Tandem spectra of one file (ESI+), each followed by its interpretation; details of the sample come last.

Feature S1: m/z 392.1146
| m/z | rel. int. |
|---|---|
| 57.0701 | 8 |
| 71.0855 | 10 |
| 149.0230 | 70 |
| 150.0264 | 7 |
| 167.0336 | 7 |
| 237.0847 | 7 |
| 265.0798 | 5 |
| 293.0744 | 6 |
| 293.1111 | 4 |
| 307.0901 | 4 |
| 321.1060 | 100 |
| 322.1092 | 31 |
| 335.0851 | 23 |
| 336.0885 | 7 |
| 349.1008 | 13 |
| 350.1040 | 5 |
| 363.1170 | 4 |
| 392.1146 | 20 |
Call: Low-mass fragments fit 71.0855 C5H11+, 57.0701 C4H9+. Retention 5 s.

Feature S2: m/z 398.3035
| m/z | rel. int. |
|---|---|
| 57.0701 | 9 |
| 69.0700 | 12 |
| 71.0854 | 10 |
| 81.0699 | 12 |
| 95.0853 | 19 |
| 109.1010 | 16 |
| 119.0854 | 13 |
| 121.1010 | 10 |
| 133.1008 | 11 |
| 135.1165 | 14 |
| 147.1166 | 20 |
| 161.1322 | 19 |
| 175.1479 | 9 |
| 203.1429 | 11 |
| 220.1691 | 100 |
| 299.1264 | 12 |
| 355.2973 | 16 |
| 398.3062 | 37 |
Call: Best ion formula, uncertain: C26H40NO2+. Retention 10 s.
Annotated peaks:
57.0701 C4H9+
69.0700 C5H9+
71.0854 C5H11+
81.0699 C6H9+
95.0853 C7H11+
109.1010 C8H13+
119.0854 C9H11+
121.1010 C9H13+
133.1008 C10H13+
135.1165 C10H15+
147.1166 C11H15+
161.1322 C12H17+
175.1479 C13H19+
203.1429 C14H19O+
220.1691 C14H22NO+
398.3062 C26H40NO2+ (precursor)

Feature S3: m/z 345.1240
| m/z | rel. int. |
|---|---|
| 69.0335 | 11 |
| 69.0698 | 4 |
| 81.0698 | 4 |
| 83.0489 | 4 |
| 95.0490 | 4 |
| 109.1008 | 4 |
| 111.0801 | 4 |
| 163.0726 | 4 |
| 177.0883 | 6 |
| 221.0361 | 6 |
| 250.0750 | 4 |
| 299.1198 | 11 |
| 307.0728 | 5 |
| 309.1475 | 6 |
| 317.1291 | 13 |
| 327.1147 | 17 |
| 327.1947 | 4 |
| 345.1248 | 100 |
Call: Best ion formula, uncertain: C20H22ClO3+. Retention 12 s.
Annotated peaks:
69.0335 C4H5O+
69.0698 C5H9+
81.0698 C6H9+
83.0489 C5H7O+
95.0490 C6H7O+
109.1008 C8H13+
111.0801 C7H11O+
221.0361 C12H10ClO2+
250.0750 C14H15ClO2+•
299.1198 C19H20ClO+
309.1475 C20H21O3+
317.1291 C19H22ClO2+
327.1147 C20H20ClO2+
345.1248 C20H22ClO3+ (precursor)

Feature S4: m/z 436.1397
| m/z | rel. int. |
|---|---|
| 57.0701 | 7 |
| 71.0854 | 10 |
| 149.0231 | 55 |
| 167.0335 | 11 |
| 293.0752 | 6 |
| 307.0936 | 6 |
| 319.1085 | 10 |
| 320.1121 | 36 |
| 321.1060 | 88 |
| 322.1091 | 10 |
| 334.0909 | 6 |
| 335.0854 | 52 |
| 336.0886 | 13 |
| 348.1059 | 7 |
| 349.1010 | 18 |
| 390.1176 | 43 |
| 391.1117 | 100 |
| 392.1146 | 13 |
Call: Low-mass fragments fit 71.0854 C5H11+, 57.0701 C4H9+. Retention 13 s.

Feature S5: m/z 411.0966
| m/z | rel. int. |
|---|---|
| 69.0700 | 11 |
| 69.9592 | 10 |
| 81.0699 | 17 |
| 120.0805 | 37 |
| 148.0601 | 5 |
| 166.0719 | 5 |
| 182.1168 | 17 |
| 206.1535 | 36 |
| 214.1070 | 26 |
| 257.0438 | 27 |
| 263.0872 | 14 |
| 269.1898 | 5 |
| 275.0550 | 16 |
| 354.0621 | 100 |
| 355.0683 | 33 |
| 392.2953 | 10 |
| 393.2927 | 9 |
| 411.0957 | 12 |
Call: Low-mass fragments fit 166.0719 C6H8N5O+, 120.0805 C8H10N+, 81.0699 C6H9+, 69.0700 C5H9+. Possible markers: 120.0805 (phenylalanine immonium). Retention 38 s.

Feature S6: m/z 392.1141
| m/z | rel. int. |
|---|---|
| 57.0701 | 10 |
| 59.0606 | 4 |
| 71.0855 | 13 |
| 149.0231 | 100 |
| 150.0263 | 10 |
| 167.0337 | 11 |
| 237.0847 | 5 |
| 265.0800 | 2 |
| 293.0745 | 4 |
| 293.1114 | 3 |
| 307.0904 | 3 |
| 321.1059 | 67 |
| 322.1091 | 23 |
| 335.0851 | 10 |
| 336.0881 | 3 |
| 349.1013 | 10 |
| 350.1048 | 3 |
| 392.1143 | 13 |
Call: Low-mass fragments fit 71.0855 C5H11+, 57.0701 C4H9+. Retention 104 s.

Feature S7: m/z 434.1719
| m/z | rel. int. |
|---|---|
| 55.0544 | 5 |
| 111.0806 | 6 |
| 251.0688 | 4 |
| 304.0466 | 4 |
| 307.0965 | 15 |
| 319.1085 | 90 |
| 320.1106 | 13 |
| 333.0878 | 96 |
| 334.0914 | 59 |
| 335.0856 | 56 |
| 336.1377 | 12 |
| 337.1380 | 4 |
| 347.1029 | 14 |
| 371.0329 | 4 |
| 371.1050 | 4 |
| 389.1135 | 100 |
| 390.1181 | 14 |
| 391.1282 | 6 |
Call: Precursor loses C2H7N to 389.1135. Low-mass fragments fit 111.0806 C7H11O+, 55.0544 C4H7+. Retention 110 s.

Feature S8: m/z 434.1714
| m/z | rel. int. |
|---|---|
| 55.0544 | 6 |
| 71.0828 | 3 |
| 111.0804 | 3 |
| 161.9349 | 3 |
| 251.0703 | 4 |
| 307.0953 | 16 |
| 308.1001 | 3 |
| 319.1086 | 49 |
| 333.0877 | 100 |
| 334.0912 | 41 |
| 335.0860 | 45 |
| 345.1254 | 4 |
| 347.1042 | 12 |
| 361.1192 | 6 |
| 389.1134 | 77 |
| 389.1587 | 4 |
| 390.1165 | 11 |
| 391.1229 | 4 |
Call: Precursor loses C2H7N to 389.1134. Low-mass fragments fit 55.0544 C4H7+. Ranked ion formulas (unconfirmed): C22H29NO6P+ (60% of fragment height). Retention 144 s.

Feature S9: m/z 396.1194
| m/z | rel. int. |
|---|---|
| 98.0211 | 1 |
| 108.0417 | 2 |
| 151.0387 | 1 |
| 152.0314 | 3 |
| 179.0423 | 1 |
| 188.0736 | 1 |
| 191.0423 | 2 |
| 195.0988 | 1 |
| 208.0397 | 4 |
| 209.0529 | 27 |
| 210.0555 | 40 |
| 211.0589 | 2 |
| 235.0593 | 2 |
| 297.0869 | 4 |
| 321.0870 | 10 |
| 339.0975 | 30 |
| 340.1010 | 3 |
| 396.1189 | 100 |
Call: Best ion formula, uncertain: C15H23N3NaO6S+. Retention 170 s.
Annotated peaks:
108.0417 C4H7NNaO+
152.0314 C5H7NNaO3+
191.0423 C7H8N2NaO3+
209.0529 C7H10N2NaO4+
235.0593 C12H11O5+
297.0869 C11H18N2NaO4S+
321.0870 C13H18N2NaO4S+
339.0975 C13H20N2NaO5S+
396.1189 C15H23N3NaO6S+ (precursor)

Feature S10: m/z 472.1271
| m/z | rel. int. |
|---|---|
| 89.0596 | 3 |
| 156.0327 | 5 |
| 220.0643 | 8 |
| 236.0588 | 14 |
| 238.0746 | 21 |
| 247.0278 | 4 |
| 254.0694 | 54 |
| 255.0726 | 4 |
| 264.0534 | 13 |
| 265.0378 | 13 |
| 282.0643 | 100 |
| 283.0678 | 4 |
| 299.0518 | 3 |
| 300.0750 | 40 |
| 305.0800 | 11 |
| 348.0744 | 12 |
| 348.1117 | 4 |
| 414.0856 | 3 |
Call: Unknown. Retention 170 s.

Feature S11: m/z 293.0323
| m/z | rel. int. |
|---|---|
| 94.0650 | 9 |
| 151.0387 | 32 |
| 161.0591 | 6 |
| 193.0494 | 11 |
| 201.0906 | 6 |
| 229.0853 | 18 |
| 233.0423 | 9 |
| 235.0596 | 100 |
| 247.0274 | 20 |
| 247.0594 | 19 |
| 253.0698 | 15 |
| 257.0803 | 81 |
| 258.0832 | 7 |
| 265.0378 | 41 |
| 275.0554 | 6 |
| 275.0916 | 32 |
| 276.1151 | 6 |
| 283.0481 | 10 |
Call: Precursor loses CO to 265.0378, CH2O2 to 247.0274. Retention 170 s.

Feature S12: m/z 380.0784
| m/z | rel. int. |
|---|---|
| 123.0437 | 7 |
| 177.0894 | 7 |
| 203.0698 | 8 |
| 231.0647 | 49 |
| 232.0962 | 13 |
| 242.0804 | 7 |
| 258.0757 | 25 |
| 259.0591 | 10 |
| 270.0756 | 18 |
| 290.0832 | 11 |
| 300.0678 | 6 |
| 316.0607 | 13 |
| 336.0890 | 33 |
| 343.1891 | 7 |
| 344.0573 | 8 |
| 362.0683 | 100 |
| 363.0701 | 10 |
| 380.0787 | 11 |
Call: Precursor loses H2O to 362.0683, CO2 to 336.0890. Ranked ion formulas (unconfirmed): C17H18NO7S+ (83% of fragment height). Top candidate: [M+H]+ of C17H17NO7S. If C17H18NO7S+: fragments: 362.0683 C17H16NO6S+, 344.0573 C17H14NO5S+, 336.0890 C16H18NO5S+, 300.0678 C16H14NO3S+, 290.0832 C15H16NO3S+, 270.0756 C15H12NO4+, 259.0591 C14H11O5+, 258.0757 C14H12NO4+, 242.0804 C14H12NO3+, 232.0962 C13H14NO3+, 231.0647 C13H11O4+, 203.0698 C12H11O3+, 123.0437 C7H7O2+. Retention 228 s.

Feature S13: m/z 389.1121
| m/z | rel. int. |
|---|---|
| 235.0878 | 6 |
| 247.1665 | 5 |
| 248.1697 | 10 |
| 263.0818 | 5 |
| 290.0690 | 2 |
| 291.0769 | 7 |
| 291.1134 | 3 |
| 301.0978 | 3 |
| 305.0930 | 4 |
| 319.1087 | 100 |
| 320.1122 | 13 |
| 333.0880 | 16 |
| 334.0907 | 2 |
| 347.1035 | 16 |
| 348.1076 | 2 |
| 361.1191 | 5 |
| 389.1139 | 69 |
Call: Likely metal adduct ion. Retention 241 s.

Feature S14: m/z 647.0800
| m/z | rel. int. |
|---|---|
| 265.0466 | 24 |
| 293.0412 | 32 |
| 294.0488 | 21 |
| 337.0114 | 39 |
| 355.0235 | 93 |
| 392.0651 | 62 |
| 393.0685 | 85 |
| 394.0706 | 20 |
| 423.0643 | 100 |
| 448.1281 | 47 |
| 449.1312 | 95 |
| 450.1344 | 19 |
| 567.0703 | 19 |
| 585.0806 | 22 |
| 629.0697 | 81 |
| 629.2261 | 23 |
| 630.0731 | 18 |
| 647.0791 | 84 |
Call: Precursor loses H2O to 629.0697. Retention 270 s.

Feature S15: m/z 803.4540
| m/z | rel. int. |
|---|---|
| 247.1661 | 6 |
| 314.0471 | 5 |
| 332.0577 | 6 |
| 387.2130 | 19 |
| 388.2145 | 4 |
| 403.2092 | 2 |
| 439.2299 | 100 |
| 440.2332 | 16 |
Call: Best ion formula, uncertain: C42H68NaO13+. This ion alone may not settle the call. Retention 278 s.
Annotated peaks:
247.1661 C14H24NaO2+
387.2130 C21H32NaO5+
439.2299 C21H36NaO8+

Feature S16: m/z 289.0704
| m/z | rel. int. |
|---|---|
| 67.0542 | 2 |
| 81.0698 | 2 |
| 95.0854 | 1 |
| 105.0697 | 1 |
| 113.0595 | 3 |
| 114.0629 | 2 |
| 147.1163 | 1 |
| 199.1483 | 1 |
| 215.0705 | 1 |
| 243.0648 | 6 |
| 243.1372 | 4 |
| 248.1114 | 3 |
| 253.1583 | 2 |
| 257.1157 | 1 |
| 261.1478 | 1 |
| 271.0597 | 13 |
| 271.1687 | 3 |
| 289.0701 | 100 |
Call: Ion C15H13O6+, likely [M+H]+ of C15H12O6; structure open. Retention 307 s.

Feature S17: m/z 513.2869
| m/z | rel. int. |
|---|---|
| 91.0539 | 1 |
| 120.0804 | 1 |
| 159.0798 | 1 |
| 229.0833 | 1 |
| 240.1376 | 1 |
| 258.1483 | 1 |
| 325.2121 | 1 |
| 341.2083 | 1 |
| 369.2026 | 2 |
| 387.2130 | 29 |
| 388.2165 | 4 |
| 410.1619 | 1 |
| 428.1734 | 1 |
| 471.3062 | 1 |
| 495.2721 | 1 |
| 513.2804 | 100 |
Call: Not annotated. Retention 327 s.

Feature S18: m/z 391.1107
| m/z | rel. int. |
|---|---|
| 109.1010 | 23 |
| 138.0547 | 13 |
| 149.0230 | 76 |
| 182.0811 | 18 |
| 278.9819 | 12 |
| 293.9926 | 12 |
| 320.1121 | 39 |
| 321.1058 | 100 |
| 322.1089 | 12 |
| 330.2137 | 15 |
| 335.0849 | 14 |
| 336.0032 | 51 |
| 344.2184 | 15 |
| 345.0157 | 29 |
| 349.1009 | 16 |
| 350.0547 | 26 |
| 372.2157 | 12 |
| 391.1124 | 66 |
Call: Precursor loses C2H2O to 349.1009. Low-mass fragments fit 138.0547 C7H8NO2+, 109.1010 C8H13+. Retention 338 s.

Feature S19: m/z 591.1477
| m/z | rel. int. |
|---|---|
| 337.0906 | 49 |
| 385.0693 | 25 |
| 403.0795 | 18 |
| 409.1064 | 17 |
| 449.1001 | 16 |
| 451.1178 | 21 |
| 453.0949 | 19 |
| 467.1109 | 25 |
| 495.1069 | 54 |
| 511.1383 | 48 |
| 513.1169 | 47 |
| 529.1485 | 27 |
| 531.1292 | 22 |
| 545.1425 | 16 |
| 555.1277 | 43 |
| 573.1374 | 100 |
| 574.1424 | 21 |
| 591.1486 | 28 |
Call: Precursor loses H2O to 573.1374, 2 H2O to 555.1277, CH2O2 to 545.1425. Retention 378 s.

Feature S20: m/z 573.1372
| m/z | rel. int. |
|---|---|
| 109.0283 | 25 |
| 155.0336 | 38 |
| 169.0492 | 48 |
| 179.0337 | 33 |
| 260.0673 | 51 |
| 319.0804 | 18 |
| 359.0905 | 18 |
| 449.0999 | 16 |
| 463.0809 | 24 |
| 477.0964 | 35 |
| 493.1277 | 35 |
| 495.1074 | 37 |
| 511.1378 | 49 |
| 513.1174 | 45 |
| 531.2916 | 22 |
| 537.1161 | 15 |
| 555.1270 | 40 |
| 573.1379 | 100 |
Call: Likely Xanthoquinodin A1, COC(=O)C12Oc3cc4c(c(O)c3C(O)=C1C(=O)CCC2O)C1C=CC2(C4)C(=O)c3cc(C)cc(O)c3C(O)=C2C1=O or a close isomer (C31H24O11, [M+H]+). Retention 387 s.
Annotated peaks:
109.0283 C6H5O2+
155.0336 C7H7O4+
169.0492 C8H9O4+
179.0337 C9H7O4+
260.0673 C14H12O5+•
319.0804 C16H15O7+
359.0905 C22H15O5+
449.0999 C28H17O6+
463.0809 C28H15O7+
477.0964 C29H17O7+
493.1277 C30H21O7+
495.1074 C29H19O8+
511.1378 C30H23O8+
513.1174 C29H21O9+
537.1161 C31H21O9+
555.1270 C31H23O10+
573.1379 C31H25O11+ (precursor)
Chance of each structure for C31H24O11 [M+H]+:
Xanthoquinodin A1, COC(=O)C12Oc3cc4c(c(O)c3C(O)=C1C(=O)CCC2O)C1C=CC2(C4)C(=O)c3cc(C)cc(O)c3C(O)=C2C1=O: 0.32
Xanthoquinodin B9, COC(=O)C12Oc3c(c(O)cc4c3C3C=CC5(C4)C(=O)c4cc(C)cc(O)c4C(O)=C5C3=O)C(O)=C1C(=O)CCC2O: 0.05
not listed: 0.63

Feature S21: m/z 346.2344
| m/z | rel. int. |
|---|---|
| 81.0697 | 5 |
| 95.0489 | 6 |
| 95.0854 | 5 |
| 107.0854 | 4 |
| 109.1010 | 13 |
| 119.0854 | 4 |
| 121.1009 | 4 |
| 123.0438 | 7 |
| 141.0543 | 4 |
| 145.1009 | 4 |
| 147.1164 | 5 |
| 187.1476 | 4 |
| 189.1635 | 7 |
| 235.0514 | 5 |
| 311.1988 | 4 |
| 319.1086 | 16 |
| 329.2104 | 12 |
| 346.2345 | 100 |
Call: Best ion formula, uncertain: C19H33NNaO3+. This ion alone may not settle the call. Retention 422 s.
Annotated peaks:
81.0697 C6H9+
95.0489 C6H7O+
95.0854 C7H11+
107.0854 C8H11+
109.1010 C8H13+
119.0854 C9H11+
121.1009 C9H13+
123.0438 C7H7O2+
141.0543 C7H9O3+
145.1009 C11H13+
147.1164 C11H15+
187.1476 C14H19+
189.1635 C14H21+
346.2345 C19H33NNaO3+ (precursor)

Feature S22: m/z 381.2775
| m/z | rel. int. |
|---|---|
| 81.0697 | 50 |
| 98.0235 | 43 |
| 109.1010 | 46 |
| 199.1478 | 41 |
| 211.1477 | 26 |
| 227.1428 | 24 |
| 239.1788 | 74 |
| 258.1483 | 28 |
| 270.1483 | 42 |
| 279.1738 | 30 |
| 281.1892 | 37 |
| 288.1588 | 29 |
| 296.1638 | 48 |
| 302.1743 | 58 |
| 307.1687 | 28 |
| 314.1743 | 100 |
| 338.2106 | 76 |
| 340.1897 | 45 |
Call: The ion is C26H37O2+. This scan alone may not settle the call. Retention 445 s.

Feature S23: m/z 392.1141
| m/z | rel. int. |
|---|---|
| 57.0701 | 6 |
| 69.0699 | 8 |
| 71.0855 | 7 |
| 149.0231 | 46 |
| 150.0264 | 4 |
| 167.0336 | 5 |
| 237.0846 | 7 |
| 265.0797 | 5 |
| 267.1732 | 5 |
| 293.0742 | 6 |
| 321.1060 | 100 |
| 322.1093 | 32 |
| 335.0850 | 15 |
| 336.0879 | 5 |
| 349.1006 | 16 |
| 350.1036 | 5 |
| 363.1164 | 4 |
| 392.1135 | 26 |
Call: Low-mass fragments fit 71.0855 C5H11+, 69.0699 C5H9+, 57.0701 C4H9+. Retention 464 s.

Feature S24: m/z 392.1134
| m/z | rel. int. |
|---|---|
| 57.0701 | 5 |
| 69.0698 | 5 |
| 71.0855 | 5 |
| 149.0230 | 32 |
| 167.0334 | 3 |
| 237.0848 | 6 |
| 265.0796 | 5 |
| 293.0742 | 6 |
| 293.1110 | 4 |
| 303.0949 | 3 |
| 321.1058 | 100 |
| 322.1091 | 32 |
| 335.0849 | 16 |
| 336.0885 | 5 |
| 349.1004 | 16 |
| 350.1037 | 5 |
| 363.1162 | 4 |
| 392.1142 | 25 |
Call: Low-mass fragments fit 71.0855 C5H11+, 69.0698 C5H9+. Retention 500 s.

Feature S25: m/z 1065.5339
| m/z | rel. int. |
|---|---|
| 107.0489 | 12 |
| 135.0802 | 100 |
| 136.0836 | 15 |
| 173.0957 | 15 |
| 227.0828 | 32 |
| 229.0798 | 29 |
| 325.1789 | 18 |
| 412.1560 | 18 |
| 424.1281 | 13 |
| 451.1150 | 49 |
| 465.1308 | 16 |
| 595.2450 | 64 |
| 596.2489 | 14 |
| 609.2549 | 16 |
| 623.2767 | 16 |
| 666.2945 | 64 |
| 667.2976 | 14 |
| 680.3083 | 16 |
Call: Low-mass fragments fit 135.0802 C9H11O+, 107.0489 C7H7O+. Retention 507 s.

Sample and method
Species: Alternaria
Acquired on: Q Exactive
Preparation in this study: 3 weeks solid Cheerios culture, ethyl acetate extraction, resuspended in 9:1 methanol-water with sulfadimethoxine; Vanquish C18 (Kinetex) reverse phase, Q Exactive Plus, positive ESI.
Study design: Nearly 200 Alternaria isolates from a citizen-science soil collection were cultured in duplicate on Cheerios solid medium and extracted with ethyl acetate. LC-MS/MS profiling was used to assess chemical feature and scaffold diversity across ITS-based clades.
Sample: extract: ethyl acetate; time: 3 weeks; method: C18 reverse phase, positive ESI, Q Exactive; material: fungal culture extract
Project: Chemical and Genetic Fungal Diversity
